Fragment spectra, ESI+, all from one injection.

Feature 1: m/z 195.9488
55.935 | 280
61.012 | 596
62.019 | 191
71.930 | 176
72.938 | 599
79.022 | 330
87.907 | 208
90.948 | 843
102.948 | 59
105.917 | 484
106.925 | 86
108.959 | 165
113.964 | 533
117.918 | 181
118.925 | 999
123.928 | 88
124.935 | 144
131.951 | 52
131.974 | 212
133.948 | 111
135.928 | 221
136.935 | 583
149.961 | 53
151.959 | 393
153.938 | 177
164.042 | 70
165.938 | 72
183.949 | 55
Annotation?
Likely inorganic or metal-containing ion. Retention 175 s.

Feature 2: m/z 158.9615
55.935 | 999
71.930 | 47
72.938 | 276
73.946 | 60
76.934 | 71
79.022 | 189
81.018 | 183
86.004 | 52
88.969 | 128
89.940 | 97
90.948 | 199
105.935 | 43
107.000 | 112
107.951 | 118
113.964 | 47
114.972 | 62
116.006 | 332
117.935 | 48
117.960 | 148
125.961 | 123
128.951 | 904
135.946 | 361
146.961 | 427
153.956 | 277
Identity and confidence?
Likely inorganic or metal-containing ion. Retention 176 s.

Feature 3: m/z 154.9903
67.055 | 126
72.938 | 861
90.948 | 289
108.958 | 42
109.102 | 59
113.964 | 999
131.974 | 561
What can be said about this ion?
Likely inorganic or metal-containing ion. Retention 176 s.

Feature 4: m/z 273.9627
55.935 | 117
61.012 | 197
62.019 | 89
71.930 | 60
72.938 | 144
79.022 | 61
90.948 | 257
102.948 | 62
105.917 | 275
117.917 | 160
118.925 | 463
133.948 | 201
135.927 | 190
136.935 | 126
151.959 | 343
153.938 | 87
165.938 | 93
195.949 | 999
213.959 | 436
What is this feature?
Likely inorganic or metal-containing ion. Retention 176 s.

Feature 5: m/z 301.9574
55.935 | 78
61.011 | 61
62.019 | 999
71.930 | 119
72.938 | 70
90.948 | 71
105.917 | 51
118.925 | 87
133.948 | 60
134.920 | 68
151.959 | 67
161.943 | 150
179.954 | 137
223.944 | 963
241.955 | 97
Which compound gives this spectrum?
Likely inorganic or metal-containing ion. Retention 177 s.

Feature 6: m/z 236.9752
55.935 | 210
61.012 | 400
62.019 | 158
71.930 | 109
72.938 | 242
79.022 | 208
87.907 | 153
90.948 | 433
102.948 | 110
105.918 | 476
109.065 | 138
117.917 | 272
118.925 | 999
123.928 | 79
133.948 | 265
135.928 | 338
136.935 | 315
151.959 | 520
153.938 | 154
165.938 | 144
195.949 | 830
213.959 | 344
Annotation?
Likely inorganic or metal-containing ion. Retention 177 s.

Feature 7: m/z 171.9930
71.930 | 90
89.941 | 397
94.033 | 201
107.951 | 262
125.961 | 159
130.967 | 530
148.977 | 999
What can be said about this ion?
Likely inorganic or metal-containing ion. Retention 177 s.

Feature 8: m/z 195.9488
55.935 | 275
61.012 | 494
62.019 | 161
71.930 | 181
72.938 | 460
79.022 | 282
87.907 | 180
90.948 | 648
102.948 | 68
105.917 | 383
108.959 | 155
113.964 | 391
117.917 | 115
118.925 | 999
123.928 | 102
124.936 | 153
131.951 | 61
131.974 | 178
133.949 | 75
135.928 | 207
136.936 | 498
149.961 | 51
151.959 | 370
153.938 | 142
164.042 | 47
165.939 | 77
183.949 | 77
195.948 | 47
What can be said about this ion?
Likely inorganic or metal-containing ion. Retention 178 s.

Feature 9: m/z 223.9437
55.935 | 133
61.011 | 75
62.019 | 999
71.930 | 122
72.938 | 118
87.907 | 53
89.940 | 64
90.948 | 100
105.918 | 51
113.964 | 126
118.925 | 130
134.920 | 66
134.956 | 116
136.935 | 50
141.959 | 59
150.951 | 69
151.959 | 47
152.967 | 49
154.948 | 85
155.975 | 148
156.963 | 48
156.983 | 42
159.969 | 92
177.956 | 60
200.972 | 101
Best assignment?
Likely inorganic or metal-containing ion. Retention 178 s.

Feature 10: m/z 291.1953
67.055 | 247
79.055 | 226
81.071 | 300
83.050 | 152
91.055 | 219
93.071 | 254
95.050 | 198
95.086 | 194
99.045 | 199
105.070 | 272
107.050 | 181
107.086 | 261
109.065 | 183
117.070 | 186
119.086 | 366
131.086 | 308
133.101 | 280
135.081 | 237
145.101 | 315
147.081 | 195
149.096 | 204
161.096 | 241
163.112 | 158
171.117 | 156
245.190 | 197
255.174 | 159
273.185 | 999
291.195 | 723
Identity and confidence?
Ion formula C18H27O3+; adduct and structure open. Retention 178 s.
Annotated peaks: m/z 67.055 C5H7+ | m/z 79.055 C6H7+ | m/z 81.071 C6H9+ | m/z 83.050 C5H7O+ | m/z 91.055 C7H7+ | m/z 93.071 C7H9+ | m/z 95.050 C6H7O+ | m/z 95.086 C7H11+ | m/z 99.045 C5H7O2+ | m/z 105.070 C8H9+ | m/z 107.050 C7H7O+ | m/z 107.086 C8H11+ | m/z 109.065 C7H9O+ | m/z 117.070 C9H9+ | m/z 119.086 C9H11+ | m/z 131.086 C10H11+ | m/z 133.101 C10H13+ | m/z 135.081 C9H11O+ | m/z 145.101 C11H13+ | m/z 147.081 C10H11O+ | m/z 149.096 C10H13O+ | m/z 161.096 C11H13O+ | m/z 163.112 C11H15O+ | m/z 171.117 C13H15+ | m/z 245.190 C17H25O+ loss of CH2O2 | m/z 291.195 C18H27O3+ (precursor)

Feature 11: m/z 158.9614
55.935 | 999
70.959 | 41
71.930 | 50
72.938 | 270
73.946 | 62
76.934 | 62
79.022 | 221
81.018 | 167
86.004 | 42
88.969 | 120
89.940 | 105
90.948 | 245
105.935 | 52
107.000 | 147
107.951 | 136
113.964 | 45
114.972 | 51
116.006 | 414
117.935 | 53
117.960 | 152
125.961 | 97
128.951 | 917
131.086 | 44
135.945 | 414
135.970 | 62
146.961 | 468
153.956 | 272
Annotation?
Likely inorganic or metal-containing ion. Retention 178 s.

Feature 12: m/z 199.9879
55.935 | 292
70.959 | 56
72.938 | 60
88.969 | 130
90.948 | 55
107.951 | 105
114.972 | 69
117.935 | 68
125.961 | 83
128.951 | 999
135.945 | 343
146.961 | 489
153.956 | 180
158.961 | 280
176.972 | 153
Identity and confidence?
Likely inorganic or metal-containing ion. Retention 178 s.

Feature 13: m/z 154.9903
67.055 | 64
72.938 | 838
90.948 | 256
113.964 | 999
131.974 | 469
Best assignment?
Likely inorganic or metal-containing ion. Retention 179 s.

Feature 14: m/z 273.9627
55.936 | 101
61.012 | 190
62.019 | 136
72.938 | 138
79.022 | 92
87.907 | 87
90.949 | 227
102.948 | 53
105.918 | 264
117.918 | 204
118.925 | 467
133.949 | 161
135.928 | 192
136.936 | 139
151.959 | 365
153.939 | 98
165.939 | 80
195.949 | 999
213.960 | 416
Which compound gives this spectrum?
Likely inorganic or metal-containing ion. Retention 179 s.

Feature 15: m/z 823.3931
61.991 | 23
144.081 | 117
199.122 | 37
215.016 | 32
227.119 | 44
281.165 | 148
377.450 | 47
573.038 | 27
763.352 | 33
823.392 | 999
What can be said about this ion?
Tentative composition C46H55N4O10+. Retention 179 s.
Annotated peaks: m/z 144.081 C10H10N+ | m/z 215.016 C3H7N2O9+ | m/z 227.119 C14H15N2O+ | m/z 281.165 C18H21N2O+ | m/z 823.392 C46H55N4O10+ (precursor)
Candidates for C46H54N4O10 [M+H]+, with the chance of each: Vinformide, CCC12CN3CCc4c([nH]c5ccccc45)C(C(=O)OC)(c4cc5c(cc4OC)N(C=O)C4C(O)(C(=O)OC)C(OC(C)=O)C6(CC)C=CCN7CCC54C76)CC(C3)C1O2 23% | CCC1(O)CC2CN(CCc3c([nH]c4ccccc34)C(C(=O)OC)(c3cc4c(cc3OC)N(C=O)C3C(O)(C(=O)OC)C(OC(C)=O)C5(CC)C=CC6C7CC43C5N67)C2)C1 10% | CCC1(O)CC2CC(C(=O)OC)(c3cc4c(cc3OC)N(C=O)C3C(O)(C(=O)OC)C(OC(C)=O)C5(CC)C=CCN6CCC43C65)n3c4c(c5ccccc53)CCN(C1)C42 6% | CCC12C=CCN3CCC4(c5cc(C6(C(=O)OC)CC7CN8CCC9(C6=Nc6ccccc69)C(CC)(C8)C7O)c(OC)cc5N(C=O)C4C(O)(C(=O)OC)C1OC(C)=O)C32 4% | something else 57%

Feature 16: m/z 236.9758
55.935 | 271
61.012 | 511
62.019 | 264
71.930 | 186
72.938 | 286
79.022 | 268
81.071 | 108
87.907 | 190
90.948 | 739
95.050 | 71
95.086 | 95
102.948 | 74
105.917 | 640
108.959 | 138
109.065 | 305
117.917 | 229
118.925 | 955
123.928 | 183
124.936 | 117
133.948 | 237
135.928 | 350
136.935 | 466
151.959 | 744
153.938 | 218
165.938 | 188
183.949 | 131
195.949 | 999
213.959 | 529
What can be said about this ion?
Likely inorganic or metal-containing ion. Retention 180 s.

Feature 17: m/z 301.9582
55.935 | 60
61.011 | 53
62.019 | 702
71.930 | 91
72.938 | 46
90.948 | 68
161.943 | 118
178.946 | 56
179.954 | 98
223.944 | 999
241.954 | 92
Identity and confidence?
Likely inorganic or metal-containing ion. Retention 180 s.

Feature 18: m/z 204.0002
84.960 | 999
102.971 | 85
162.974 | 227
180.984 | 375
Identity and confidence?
Likely inorganic or metal-containing ion. Retention 180 s.

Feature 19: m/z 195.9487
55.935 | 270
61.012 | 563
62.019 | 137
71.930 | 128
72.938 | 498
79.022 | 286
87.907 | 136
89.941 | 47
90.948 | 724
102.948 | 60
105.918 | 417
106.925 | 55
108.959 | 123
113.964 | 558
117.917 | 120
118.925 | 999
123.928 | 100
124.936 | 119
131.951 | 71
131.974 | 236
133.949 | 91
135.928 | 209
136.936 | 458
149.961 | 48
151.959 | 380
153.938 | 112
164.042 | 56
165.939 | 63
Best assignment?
Likely inorganic or metal-containing ion. Retention 180 s.

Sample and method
Organism: Carissa bispinosa
Mass spectrometer: Q Exactive
This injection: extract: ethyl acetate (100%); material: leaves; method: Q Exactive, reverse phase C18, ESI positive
Dataset: sdiv ecometabolomics toydataset
Accession: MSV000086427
